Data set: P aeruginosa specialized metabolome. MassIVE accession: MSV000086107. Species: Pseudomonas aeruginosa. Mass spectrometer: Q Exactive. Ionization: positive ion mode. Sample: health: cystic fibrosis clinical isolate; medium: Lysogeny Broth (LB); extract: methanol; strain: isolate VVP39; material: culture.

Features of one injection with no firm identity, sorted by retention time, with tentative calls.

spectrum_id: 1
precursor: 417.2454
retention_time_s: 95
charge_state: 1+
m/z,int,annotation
60.056,0.093,
70.065,0.691,C4H8N+
84.044,0.051,C4H6NO+
86.096,0.054,C5H12N+
112.087,0.181,C5H10N3+
115.087,0.035,C5H11N2O+
140.082,0.042,C6H10N3O+
175.118,0.034,C6H15N4O2+
199.108,0.043,C9H15N2O3+
203.103,0.033,C8H15N2O4+
241.130,0.132,C10H17N4O3+
287.136,0.083,C11H19N4O5+
304.162,0.148,C11H22N5O5+
417.245,1.000,precursor
END
Tentatively Arg-Glu-Ile, CCC(C)C(NC(=O)C(CCC(=O)O)NC(=O)C(N)CCCN=C(N)N)C(=O)O or a related isomer (C17H32N6O6, [M+H]+). (p = 0.52).
Ranked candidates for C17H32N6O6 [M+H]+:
  Arg-Glu-Ile, CCC(C)C(NC(=O)C(CCC(=O)O)NC(=O)C(N)CCCN=C(N)N)C(=O)O 18%
  Arg-Glu-Leu, CC(C)CC(NC(=O)C(CCC(=O)O)NC(=O)C(N)CCCN=C(N)N)C(=O)O 11%
  not listed 71%

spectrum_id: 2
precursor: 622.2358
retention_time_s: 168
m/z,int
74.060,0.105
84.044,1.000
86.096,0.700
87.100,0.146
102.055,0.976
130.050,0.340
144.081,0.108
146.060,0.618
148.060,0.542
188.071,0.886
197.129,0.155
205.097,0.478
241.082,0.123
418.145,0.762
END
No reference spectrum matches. No confident formula. Low-mass fragments fit 148.060 C5H10NO4+, 144.081 C10H10N+, 130.050 C5H8NO3+, 102.055 C4H8NO2+, 86.096 C5H12N+, 84.044 C4H6NO+, 74.060 C3H8NO+. Often a marker: 86.096 (leucine or isoleucine immonium), 84.044 (glutamate or glutamine fragment); isomers are possible.

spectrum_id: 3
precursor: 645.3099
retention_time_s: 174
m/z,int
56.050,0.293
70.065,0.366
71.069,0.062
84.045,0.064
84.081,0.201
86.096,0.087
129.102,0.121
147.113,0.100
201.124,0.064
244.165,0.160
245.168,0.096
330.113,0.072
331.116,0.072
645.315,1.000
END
Ion C27H46N7O9S+, likely [M+H]+ of C27H45N7O9S; structure open. The selected precursor is its M+1 isotope peak. (p = 0.76)
